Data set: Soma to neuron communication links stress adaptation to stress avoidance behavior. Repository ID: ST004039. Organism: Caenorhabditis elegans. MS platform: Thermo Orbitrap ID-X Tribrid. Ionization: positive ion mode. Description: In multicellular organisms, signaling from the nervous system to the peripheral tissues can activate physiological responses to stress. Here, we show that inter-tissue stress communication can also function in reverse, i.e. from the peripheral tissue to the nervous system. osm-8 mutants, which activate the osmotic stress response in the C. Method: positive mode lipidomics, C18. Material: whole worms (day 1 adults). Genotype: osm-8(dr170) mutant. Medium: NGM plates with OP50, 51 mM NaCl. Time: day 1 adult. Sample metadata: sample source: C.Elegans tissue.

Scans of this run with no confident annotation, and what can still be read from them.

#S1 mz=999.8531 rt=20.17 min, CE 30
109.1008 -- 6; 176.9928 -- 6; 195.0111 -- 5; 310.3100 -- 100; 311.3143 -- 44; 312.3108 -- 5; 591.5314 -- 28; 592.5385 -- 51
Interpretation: Tentative composition C59H117NO8P+. The selected precursor is its M+1 isotope peak.

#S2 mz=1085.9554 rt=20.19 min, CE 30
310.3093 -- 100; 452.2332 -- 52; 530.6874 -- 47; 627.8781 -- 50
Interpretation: Tentative composition C64H130N2O8P+.

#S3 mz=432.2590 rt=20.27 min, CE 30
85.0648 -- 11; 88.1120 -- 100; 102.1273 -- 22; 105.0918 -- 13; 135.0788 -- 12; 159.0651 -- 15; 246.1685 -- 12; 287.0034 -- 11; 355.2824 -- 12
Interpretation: Fragments with one fitting formula: 159.0651 C7H11O4+, 102.1273 C6H16N+, 88.1120 C5H14N+, 85.0648 C5H9O+. No formula scored well. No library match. The spectrum may be mixed.
